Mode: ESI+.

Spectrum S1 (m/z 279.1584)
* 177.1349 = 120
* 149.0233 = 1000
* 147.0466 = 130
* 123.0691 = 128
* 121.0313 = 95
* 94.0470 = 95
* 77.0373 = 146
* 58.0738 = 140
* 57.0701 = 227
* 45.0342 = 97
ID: Likely formula C16H22O4 ([M+H]+, ion C16H23O4+). Likely class: Benzene and substituted derivatives. Estimated probability 0.84. It comes off at 21.3 min.
Chance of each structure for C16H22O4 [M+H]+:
- Diisobutyl phthalate, CC(C)COC(=O)c1ccccc1C(=O)OCC(C)C, p=0.10
- Dibutyl phthalate, CCCCOC(=O)c1ccccc1C(=O)OCCCC, p=0.03
- not listed, p=0.87
Peak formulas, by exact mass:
- 45.0342 C2H5O+
- 57.0701 C4H9+
- 77.0373 C6H5+
- 149.0233 C8H5O3+

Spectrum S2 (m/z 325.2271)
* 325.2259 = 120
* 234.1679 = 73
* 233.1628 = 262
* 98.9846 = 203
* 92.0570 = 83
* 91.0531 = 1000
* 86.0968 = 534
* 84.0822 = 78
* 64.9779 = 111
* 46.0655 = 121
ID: [M]+ of C21H29N2O, probably Denatonium, CC[N+](CC)(CC(=O)Nc1c(C)cccc1C)Cc1ccccc1. Likely class: Carboxylic acids and derivatives. Estimated probability 0.86. It comes off at 21.3 min.
Chance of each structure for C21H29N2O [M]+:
- Denatonium, CC[N+](CC)(CC(=O)Nc1c(C)cccc1C)Cc1ccccc1, p=0.86
- not listed, p=0.14
Peak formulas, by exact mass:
- 46.0655 C2H8N+
- 86.0968 C5H12N+
- 91.0531 C7H7+ benzyl/tropylium
- 233.1628 C14H21N2O+
- 325.2259 C21H29N2O+ (precursor)

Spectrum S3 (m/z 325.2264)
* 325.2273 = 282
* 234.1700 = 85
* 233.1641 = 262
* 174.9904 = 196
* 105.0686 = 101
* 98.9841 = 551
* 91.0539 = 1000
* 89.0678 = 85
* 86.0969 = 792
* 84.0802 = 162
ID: [M]+ of C21H29N2O, probably Denatonium, CC[N+](CC)(CC(=O)Nc1c(C)cccc1C)Cc1ccccc1. Likely class: Carboxylic acids and derivatives. Estimated probability 0.87. It comes off at 21.3 min.
Chance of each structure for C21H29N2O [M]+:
- Denatonium, CC[N+](CC)(CC(=O)Nc1c(C)cccc1C)Cc1ccccc1, p=0.87
- not listed, p=0.13
Peak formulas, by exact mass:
- 84.0802 C5H10N+
- 86.0969 C5H12N+
- 91.0539 C7H7+ benzyl/tropylium
- 105.0686 C8H9+
- 233.1641 C14H21N2O+
- 325.2273 C21H29N2O+ (precursor)

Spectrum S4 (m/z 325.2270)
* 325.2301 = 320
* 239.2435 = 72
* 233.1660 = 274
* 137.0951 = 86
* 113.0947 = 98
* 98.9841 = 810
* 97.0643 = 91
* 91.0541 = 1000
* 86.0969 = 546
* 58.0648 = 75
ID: [M]+ of C21H29N2O, probably Denatonium, CC[N+](CC)(CC(=O)Nc1c(C)cccc1C)Cc1ccccc1. Likely class: Carboxylic acids and derivatives. Estimated probability 0.87. It comes off at 21.3 min.
Chance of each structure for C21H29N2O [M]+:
- Denatonium, CC[N+](CC)(CC(=O)Nc1c(C)cccc1C)Cc1ccccc1, p=0.87
- not listed, p=0.13
Peak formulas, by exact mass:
- 58.0648 C3H8N+
- 86.0969 C5H12N+
- 91.0541 C7H7+ benzyl/tropylium
- 97.0643 C6H9O+
- 113.0947 C7H13O+
- 137.0951 C9H13O+
- 233.1660 C14H21N2O+
- 325.2301 C21H29N2O+ (precursor)

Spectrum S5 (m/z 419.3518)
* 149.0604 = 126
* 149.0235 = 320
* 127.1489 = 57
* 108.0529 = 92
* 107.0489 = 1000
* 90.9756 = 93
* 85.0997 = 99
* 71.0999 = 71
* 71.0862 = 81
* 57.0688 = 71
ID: Likely formula C27H46O3 ([M+H]+, ion C27H47O3+). Likely class: Fatty Acyls. Estimated probability 0.94. It comes off at 21.3 min.
Chance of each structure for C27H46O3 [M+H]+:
- octadecyl 3-(4-hydroxyphenyl)propanoate, CCCCCCCCCCCCCCCCCCOC(=O)CCc1ccc(O)cc1, p=0.29
- not listed, p=0.71
Peak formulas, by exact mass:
- 57.0688 C4H9+
- 71.0862 C5H11+
- 85.0997 C6H13+
- 107.0489 C7H7O+
- 127.1489 C9H19+
- 149.0604 C9H9O2+

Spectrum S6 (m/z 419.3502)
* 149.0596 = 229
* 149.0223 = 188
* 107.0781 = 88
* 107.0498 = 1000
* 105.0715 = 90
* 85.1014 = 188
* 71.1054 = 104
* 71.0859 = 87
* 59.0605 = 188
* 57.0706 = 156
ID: Likely formula C27H46O3 ([M+H]+, ion C27H47O3+). Likely class: Fatty Acyls. This scan alone may not settle the call. Estimated probability 0.92. It comes off at 21.3 min.
Chance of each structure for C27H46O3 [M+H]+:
- octadecyl 3-(4-hydroxyphenyl)propanoate, CCCCCCCCCCCCCCCCCCOC(=O)CCc1ccc(O)cc1, p=0.26
- not listed, p=0.74
Peak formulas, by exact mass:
- 57.0706 C4H9+
- 71.0859 C5H11+
- 85.1014 C6H13+
- 107.0498 C7H7O+
- 149.0596 C9H9O2+

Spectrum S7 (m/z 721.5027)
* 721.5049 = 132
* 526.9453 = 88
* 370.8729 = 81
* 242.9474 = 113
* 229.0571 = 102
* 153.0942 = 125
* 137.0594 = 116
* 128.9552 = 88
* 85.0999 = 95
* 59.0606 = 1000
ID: Fragments with one fitting formula: 85.0999 C6H13+, 59.0606 C2H7N2+. No confident formula. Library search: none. It comes off at 21.4 min.

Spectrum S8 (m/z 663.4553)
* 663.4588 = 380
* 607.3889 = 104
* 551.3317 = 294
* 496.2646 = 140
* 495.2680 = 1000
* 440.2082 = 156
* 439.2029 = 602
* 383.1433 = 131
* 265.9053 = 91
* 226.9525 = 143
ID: Ion formula probably C42H64O4P+. Likely class: Organic phosphoric acids and derivatives. Estimated probability 0.83. It comes off at 21.4 min.
Chance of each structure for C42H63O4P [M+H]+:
- Tris(2,4-di-tert-butylphenyl)phosphate, CC(C)(C)c1ccc(OP(=O)(Oc2ccc(C(C)(C)C)cc2C(C)(C)C)Oc2ccc(C(C)(C)C)cc2C(C)(C)C)c(C(C)(C)C)c1, p=0.20
- tris(2,6-ditert-butylphenyl) phosphate, CC(C)(C)c1cccc(C(C)(C)C)c1OP(=O)(Oc1c(C(C)(C)C)cccc1C(C)(C)C)Oc1c(C(C)(C)C)cccc1C(C)(C)C, p=0.06
- not listed, p=0.74
Peak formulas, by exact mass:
- 439.2029 C26H32O4P+
- 495.2680 C30H40O4P+
- 607.3889 C38H56O4P+
- 663.4588 C42H64O4P+ (precursor)

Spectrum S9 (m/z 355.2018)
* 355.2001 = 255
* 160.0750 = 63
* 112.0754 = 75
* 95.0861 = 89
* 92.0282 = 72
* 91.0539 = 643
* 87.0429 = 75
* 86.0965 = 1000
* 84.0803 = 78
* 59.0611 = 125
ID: The ion is C21H27N2O3+. This scan alone may not settle the call. Estimated probability 0.90. It comes off at 21.4 min.
Peak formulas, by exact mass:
- 59.0611 C2H7N2+
- 84.0803 C5H10N+
- 86.0965 C5H12N+
- 87.0429 C4H7O2+
- 91.0539 C7H7+
- 95.0861 C7H11+
- 112.0754 C6H10NO+
- 160.0750 C10H10NO+
- 355.2001 C21H27N2O3+ (precursor)

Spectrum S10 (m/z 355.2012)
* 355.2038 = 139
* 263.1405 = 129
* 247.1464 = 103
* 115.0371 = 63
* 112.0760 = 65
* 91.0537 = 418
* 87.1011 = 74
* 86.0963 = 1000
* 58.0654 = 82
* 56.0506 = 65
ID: The ion is C21H27N2O3+. This scan alone may not settle the call. Estimated probability 0.91. It comes off at 21.4 min.
Peak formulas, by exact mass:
- 56.0506 C3H6N+
- 58.0654 C3H8N+
- 86.0963 C5H12N+
- 91.0537 C7H7+
- 112.0760 C6H10NO+
- 247.1464 C19H19+
- 263.1405 C19H19O+
- 355.2038 C21H27N2O3+ (precursor)

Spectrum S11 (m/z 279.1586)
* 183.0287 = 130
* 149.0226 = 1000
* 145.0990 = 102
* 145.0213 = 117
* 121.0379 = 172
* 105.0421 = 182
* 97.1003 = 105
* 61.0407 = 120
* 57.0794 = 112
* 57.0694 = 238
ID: Likely formula C16H22O4 ([M+H]+, ion C16H23O4+). Likely class: Benzene and substituted derivatives. Estimated probability 0.88. It comes off at 21.5 min.
Chance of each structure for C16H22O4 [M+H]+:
- Dibutyl phthalate, CCCCOC(=O)c1ccccc1C(=O)OCCCC, p=0.29
- Diisobutyl phthalate, CC(C)COC(=O)c1ccccc1C(=O)OCC(C)C, p=0.08
- Octyl hydrogen phthalate, CCCCCCCCOC(=O)c1ccccc1C(=O)O, p=0.04
- not listed, p=0.59
Peak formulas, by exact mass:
- 57.0694 C4H9+
- 97.1003 C7H13+
- 149.0226 C8H5O3+

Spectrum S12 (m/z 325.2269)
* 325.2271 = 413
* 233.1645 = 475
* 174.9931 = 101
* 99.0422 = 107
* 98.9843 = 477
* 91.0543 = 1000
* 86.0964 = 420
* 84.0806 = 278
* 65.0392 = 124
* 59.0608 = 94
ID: [M]+ of C21H29N2O, probably Denatonium, CC[N+](CC)(CC(=O)Nc1c(C)cccc1C)Cc1ccccc1. Likely class: Carboxylic acids and derivatives. Estimated probability 0.87. It comes off at 21.5 min.
Chance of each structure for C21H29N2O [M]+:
- Denatonium, CC[N+](CC)(CC(=O)Nc1c(C)cccc1C)Cc1ccccc1, p=0.87
- not listed, p=0.13
Peak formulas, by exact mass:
- 59.0608 C2H7N2+
- 65.0392 C5H5+
- 84.0806 C5H10N+
- 86.0964 C5H12N+
- 91.0543 C7H7+ benzyl/tropylium
- 233.1645 C14H21N2O+
- 325.2271 C21H29N2O+ (precursor)

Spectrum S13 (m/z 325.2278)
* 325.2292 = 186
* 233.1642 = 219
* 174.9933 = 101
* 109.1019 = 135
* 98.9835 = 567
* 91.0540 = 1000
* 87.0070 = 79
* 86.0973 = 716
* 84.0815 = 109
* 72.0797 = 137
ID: [M]+ of C21H29N2O, probably Denatonium, CC[N+](CC)(CC(=O)Nc1c(C)cccc1C)Cc1ccccc1. Likely class: Carboxylic acids and derivatives. Estimated probability 0.86. It comes off at 21.5 min.
Chance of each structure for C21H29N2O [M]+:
- Denatonium, CC[N+](CC)(CC(=O)Nc1c(C)cccc1C)Cc1ccccc1, p=0.86
- not listed, p=0.14
Peak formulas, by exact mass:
- 72.0797 C4H10N+
- 84.0815 C5H10N+
- 86.0973 C5H12N+
- 91.0540 C7H7+ benzyl/tropylium
- 109.1019 C8H13+
- 233.1642 C14H21N2O+
- 325.2292 C21H29N2O+ (precursor)

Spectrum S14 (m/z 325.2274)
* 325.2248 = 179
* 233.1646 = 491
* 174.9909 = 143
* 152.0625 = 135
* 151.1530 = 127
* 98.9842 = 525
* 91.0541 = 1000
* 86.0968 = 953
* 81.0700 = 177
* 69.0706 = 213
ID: [M]+ of C21H29N2O, probably Denatonium, CC[N+](CC)(CC(=O)Nc1c(C)cccc1C)Cc1ccccc1. Likely class: Carboxylic acids and derivatives. Estimated probability 0.87. It comes off at 21.5 min.
Chance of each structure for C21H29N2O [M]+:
- Denatonium, CC[N+](CC)(CC(=O)Nc1c(C)cccc1C)Cc1ccccc1, p=0.87
- not listed, p=0.13
Peak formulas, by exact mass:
- 69.0706 C5H9+
- 81.0700 C6H9+
- 86.0968 C5H12N+
- 91.0541 C7H7+ benzyl/tropylium
- 152.0625 C12H8+•
- 233.1646 C14H21N2O+
- 325.2248 C21H29N2O+ (precursor)

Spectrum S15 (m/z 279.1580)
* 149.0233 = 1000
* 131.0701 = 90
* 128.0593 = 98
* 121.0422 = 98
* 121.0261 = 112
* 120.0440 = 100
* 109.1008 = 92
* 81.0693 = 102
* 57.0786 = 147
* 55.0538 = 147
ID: Likely formula C16H22O4 ([M+H]+, ion C16H23O4+). Likely class: Benzene and substituted derivatives. Estimated probability 0.89. It comes off at 21.5 min.
Peak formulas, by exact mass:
- 55.0538 C4H7+
- 81.0693 C6H9+
- 109.1008 C8H13+
- 131.0701 C6H11O3+
- 149.0233 C8H5O3+

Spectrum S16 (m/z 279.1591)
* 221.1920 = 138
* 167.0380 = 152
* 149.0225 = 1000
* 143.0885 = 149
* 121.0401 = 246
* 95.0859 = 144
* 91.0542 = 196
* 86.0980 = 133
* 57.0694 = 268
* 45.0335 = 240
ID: Fragments with one fitting formula: 95.0859 C7H11+, 91.0542 C7H7+, 57.0694 C4H9+, 45.0335 C2H5O+. No confident formula. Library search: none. It comes off at 21.5 min.

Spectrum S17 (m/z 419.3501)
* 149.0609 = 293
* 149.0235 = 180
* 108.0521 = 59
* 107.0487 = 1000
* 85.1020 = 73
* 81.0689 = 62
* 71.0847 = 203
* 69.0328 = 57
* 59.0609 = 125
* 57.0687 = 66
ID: Likely formula C27H46O3 ([M+H]+, ion C27H47O3+). Likely class: Fatty Acyls. Estimated probability 0.94. It comes off at 21.5 min.
Chance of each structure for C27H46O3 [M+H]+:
- octadecyl 3-(4-hydroxyphenyl)propanoate, CCCCCCCCCCCCCCCCCCOC(=O)CCc1ccc(O)cc1, p=0.29
- not listed, p=0.71
Peak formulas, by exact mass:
- 57.0687 C4H9+
- 69.0328 C4H5O+
- 71.0847 C5H11+
- 81.0689 C6H9+
- 85.1020 C6H13+
- 107.0487 C7H7O+

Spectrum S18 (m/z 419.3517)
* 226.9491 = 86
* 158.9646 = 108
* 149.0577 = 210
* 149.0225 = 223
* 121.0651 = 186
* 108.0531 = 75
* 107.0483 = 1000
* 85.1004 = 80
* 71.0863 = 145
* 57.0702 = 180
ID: Likely formula C27H46O3 ([M+H]+, ion C27H47O3+). This scan alone may not settle the call. Estimated probability 0.91. It comes off at 21.5 min.
Chance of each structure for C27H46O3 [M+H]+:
- octadecyl 3-(4-hydroxyphenyl)propanoate, CCCCCCCCCCCCCCCCCCOC(=O)CCc1ccc(O)cc1, p=0.30
- 3-(4-octadecoxyphenyl)propanoic acid, CCCCCCCCCCCCCCCCCCOc1ccc(CCC(=O)O)cc1, p=0.03
- not listed, p=0.67
Peak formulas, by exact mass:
- 57.0702 C4H9+
- 71.0863 C5H11+
- 85.1004 C6H13+
- 107.0483 C7H7O+
- 121.0651 C8H9O+

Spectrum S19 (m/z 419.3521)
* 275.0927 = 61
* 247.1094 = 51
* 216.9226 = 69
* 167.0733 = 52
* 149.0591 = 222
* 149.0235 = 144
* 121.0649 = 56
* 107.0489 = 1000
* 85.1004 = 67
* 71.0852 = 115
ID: Likely formula C27H46O3 ([M+H]+, ion C27H47O3+). Likely class: Fatty Acyls. Estimated probability 0.95. It comes off at 21.6 min.
Chance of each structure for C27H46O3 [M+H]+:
- octadecyl 3-(4-hydroxyphenyl)propanoate, CCCCCCCCCCCCCCCCCCOC(=O)CCc1ccc(O)cc1, p=0.29
- not listed, p=0.71
Peak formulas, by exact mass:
- 71.0852 C5H11+
- 85.1004 C6H13+
- 107.0489 C7H7O+
- 121.0649 C8H9O+
- 149.0591 C9H9O2+

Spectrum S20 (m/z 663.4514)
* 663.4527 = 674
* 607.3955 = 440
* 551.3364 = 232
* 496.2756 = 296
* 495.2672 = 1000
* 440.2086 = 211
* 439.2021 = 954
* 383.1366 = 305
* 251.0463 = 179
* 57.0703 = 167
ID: Tentatively Tris(2,4-di-tert-butylphenyl)phosphate, CC(C)(C)c1ccc(OP(=O)(Oc2ccc(C(C)(C)C)cc2C(C)(C)C)Oc2ccc(C(C)(C)C)cc2C(C)(C)C)c(C(C)(C)C)c1 or a related isomer (C42H63O4P, [M+H]+). Likely class: Organic phosphoric acids and derivatives. Estimated probability 0.58. It comes off at 21.6 min.
Chance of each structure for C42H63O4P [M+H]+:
- Tris(2,4-di-tert-butylphenyl)phosphate, CC(C)(C)c1ccc(OP(=O)(Oc2ccc(C(C)(C)C)cc2C(C)(C)C)Oc2ccc(C(C)(C)C)cc2C(C)(C)C)c(C(C)(C)C)c1, p=0.43
- tris(2,3-ditert-butylphenyl) phosphate, CC(C)(C)c1cccc(OP(=O)(Oc2cccc(C(C)(C)C)c2C(C)(C)C)Oc2cccc(C(C)(C)C)c2C(C)(C)C)c1C(C)(C)C, p=0.06
- tris(2,6-ditert-butylphenyl) phosphate, CC(C)(C)c1cccc(C(C)(C)C)c1OP(=O)(Oc1c(C(C)(C)C)cccc1C(C)(C)C)Oc1c(C(C)(C)C)cccc1C(C)(C)C, p=0.05
- tris(2,5-ditert-butylphenyl) phosphate, CC(C)(C)c1ccc(C(C)(C)C)c(OP(=O)(Oc2cc(C(C)(C)C)ccc2C(C)(C)C)Oc2cc(C(C)(C)C)ccc2C(C)(C)C)c1, p=0.05
- CC(C)(C)c1cc(OP(=O)(Oc2ccc(C(C)(C)C)cc2C(C)(C)C)Oc2ccc(C(C)(C)C)cc2C(C)(C)C)cc(C(C)(C)C)c1, p=0.03
- not listed, p=0.38
Peak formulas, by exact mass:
- 57.0703 C4H9+
- 251.0463 C12H12O4P+
- 439.2021 C26H32O4P+
- 440.2086 C26H33O4P+•
- 495.2672 C30H40O4P+
- 496.2756 C30H41O4P+•
- 663.4527 C42H64O4P+ (precursor)

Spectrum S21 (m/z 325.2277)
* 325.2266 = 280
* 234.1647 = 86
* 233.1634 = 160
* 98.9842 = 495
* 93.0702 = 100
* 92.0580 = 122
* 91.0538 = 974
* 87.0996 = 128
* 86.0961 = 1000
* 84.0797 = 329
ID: [M]+ of C21H29N2O, probably Denatonium, CC[N+](CC)(CC(=O)Nc1c(C)cccc1C)Cc1ccccc1. Likely class: Carboxylic acids and derivatives. Estimated probability 0.86. It comes off at 21.6 min.
Chance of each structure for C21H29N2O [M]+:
- Denatonium, CC[N+](CC)(CC(=O)Nc1c(C)cccc1C)Cc1ccccc1, p=0.86
- not listed, p=0.14
Peak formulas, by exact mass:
- 84.0797 C5H10N+
- 86.0961 C5H12N+
- 91.0538 C7H7+ benzyl/tropylium
- 93.0702 C7H9+
- 233.1634 C14H21N2O+
- 325.2266 C21H29N2O+ (precursor)

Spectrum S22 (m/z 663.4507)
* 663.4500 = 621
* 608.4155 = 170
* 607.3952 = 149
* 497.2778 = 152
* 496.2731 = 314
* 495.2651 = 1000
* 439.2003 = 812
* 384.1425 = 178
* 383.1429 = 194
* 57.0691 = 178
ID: [M+H]+ of C42H63O4P; best candidate, uncertain: Tris(2,4-di-tert-butylphenyl)phosphate, CC(C)(C)c1ccc(OP(=O)(Oc2ccc(C(C)(C)C)cc2C(C)(C)C)Oc2ccc(C(C)(C)C)cc2C(C)(C)C)c(C(C)(C)C)c1. Estimated probability 0.52. It comes off at 21.6 min.
Chance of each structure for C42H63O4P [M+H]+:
- Tris(2,4-di-tert-butylphenyl)phosphate, CC(C)(C)c1ccc(OP(=O)(Oc2ccc(C(C)(C)C)cc2C(C)(C)C)Oc2ccc(C(C)(C)C)cc2C(C)(C)C)c(C(C)(C)C)c1, p=0.52
- tris(2,6-ditert-butylphenyl) phosphate, CC(C)(C)c1cccc(C(C)(C)C)c1OP(=O)(Oc1c(C(C)(C)C)cccc1C(C)(C)C)Oc1c(C(C)(C)C)cccc1C(C)(C)C, p=0.06
- tris(2,5-ditert-butylphenyl) phosphate, CC(C)(C)c1ccc(C(C)(C)C)c(OP(=O)(Oc2cc(C(C)(C)C)ccc2C(C)(C)C)Oc2cc(C(C)(C)C)ccc2C(C)(C)C)c1, p=0.05
- tris(2,3-ditert-butylphenyl) phosphate, CC(C)(C)c1cccc(OP(=O)(Oc2cccc(C(C)(C)C)c2C(C)(C)C)Oc2cccc(C(C)(C)C)c2C(C)(C)C)c1C(C)(C)C, p=0.04
- tris(3,4-ditert-butylphenyl) phosphate, CC(C)(C)c1ccc(OP(=O)(Oc2ccc(C(C)(C)C)c(C(C)(C)C)c2)Oc2ccc(C(C)(C)C)c(C(C)(C)C)c2)cc1C(C)(C)C, p=0.04
- not listed, p=0.29
Peak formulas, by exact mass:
- 57.0691 C4H9+
- 439.2003 C26H32O4P+
- 495.2651 C30H40O4P+
- 496.2731 C30H41O4P+•
- 663.4500 C42H64O4P+ (precursor)

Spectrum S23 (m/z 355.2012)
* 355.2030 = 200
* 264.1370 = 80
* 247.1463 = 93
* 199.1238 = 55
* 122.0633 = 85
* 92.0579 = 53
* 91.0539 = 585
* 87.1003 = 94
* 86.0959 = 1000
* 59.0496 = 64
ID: Ion formula probably C21H27N2O3+. This scan alone may not settle the call. Estimated probability 0.78. It comes off at 21.7 min.
Peak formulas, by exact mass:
- 59.0496 C3H7O+
- 86.0959 C5H12N+
- 91.0539 C7H7+
- 199.1238 C13H15N2+
- 247.1463 C19H19+
- 264.1370 C18H18NO+
- 355.2030 C21H27N2O3+ (precursor)

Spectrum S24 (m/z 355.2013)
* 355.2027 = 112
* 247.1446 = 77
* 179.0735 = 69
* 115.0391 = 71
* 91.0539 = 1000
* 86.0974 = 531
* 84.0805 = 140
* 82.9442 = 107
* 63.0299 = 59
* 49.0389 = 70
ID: Ion formula probably C21H27N2O3+. This scan alone may not settle the call. Estimated probability 0.79. It comes off at 21.7 min.
Peak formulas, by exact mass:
- 84.0805 C5H10N+
- 86.0974 C5H12N+
- 91.0539 C7H7+
- 115.0391 C5H7O3+
- 247.1446 C14H19N2O2+
- 355.2027 C21H27N2O3+ (precursor)

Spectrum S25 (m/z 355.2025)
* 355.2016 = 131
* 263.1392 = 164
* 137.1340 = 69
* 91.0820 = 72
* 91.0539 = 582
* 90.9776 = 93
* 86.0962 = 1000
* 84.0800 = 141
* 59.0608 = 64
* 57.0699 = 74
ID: Ion formula probably C21H27N2O3+. This scan alone may not settle the call. Estimated probability 0.73. It comes off at 21.7 min.
Peak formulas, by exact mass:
- 57.0699 C4H9+
- 59.0608 C2H7N2+
- 84.0800 C5H10N+
- 86.0962 C5H12N+
- 91.0539 C7H7+
- 263.1392 C14H19N2O3+
- 355.2016 C21H27N2O3+ (precursor)

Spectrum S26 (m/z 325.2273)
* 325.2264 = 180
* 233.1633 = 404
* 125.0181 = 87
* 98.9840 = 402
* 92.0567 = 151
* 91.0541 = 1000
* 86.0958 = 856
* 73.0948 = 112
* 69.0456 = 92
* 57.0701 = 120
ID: [M]+ of C21H29N2O, probably Denatonium, CC[N+](CC)(CC(=O)Nc1c(C)cccc1C)Cc1ccccc1. Likely class: Carboxylic acids and derivatives. Estimated probability 0.87. It comes off at 21.7 min.
Chance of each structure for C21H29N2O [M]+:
- Denatonium, CC[N+](CC)(CC(=O)Nc1c(C)cccc1C)Cc1ccccc1, p=0.87
- not listed, p=0.13
Peak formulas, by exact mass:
- 57.0701 C4H9+
- 69.0456 C3H5N2+
- 86.0958 C5H12N+
- 91.0541 C7H7+ benzyl/tropylium
- 233.1633 C14H21N2O+
- 325.2264 C21H29N2O+ (precursor)

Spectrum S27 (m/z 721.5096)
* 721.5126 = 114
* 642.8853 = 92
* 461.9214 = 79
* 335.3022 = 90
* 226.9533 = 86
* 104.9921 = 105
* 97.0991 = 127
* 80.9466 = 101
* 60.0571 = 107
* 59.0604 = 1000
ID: Tentatively the lipid PS O-31:2 (C37H70NO9P, [M+NH4]+). Estimated probability 0.51. It comes off at 21.7 min.
Peak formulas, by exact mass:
- 59.0604 C2H7N2+
- 335.3022 C21H39N2O+
- 721.5126 C37H74N2O9P+ (precursor)

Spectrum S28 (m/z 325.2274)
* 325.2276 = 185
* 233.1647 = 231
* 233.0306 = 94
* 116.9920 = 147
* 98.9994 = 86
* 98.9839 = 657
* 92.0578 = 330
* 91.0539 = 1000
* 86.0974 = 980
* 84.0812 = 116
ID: [M]+ of C21H29N2O, probably Denatonium, CC[N+](CC)(CC(=O)Nc1c(C)cccc1C)Cc1ccccc1. Likely class: Carboxylic acids and derivatives. Estimated probability 0.87. It comes off at 21.7 min.
Chance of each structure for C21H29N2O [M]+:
- Denatonium, CC[N+](CC)(CC(=O)Nc1c(C)cccc1C)Cc1ccccc1, p=0.87
- not listed, p=0.13
Peak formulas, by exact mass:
- 84.0812 C5H10N+
- 86.0974 C5H12N+
- 91.0539 C7H7+ benzyl/tropylium
- 233.1647 C14H21N2O+
- 325.2276 C21H29N2O+ (precursor)

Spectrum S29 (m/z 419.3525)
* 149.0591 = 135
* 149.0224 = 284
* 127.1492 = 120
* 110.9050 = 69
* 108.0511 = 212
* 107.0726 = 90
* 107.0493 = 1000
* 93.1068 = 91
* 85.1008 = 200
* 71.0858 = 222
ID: Likely formula C27H46O3 ([M+H]+, ion C27H47O3+). This scan alone may not settle the call. Estimated probability 0.89. It comes off at 21.8 min.
Chance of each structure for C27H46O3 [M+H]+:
- octadecyl 3-(4-hydroxyphenyl)propanoate, CCCCCCCCCCCCCCCCCCOC(=O)CCc1ccc(O)cc1, p=0.27
- 3-(4-octadecoxyphenyl)propanoic acid, CCCCCCCCCCCCCCCCCCOc1ccc(CCC(=O)O)cc1, p=0.03
- not listed, p=0.70
Peak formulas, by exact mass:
- 71.0858 C5H11+
- 85.1008 C6H13+
- 107.0493 C7H7O+
- 149.0591 C9H9O2+

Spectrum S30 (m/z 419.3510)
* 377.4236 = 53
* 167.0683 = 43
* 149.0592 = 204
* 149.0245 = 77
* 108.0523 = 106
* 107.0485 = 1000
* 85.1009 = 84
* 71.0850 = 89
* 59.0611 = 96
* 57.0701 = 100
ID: Likely formula C27H46O3 ([M+H]+, ion C27H47O3+). Likely class: Fatty Acyls. Estimated probability 0.94. It comes off at 21.8 min.
Chance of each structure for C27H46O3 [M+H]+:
- octadecyl 3-(4-hydroxyphenyl)propanoate, CCCCCCCCCCCCCCCCCCOC(=O)CCc1ccc(O)cc1, p=0.29
- not listed, p=0.71
Peak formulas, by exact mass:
- 57.0701 C4H9+
- 71.0850 C5H11+
- 85.1009 C6H13+
- 107.0485 C7H7O+
- 149.0592 C9H9O2+

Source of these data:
Species: Nepenthes x ventrata
Mass spectrometer: Bruker Daltonics maXis series
Study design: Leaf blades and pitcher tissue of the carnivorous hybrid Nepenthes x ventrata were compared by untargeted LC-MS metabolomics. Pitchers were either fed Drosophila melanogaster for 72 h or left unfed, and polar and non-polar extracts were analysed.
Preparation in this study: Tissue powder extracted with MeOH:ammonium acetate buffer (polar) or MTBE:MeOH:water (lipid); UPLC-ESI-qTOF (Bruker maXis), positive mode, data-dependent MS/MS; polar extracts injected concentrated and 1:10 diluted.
Material: pitcher tissue
Extract: non-polar (MTBE)
Method: diluted 1:10 injection, positive mode
Treatment: untreated (no prey)
Time: 72 h
Study: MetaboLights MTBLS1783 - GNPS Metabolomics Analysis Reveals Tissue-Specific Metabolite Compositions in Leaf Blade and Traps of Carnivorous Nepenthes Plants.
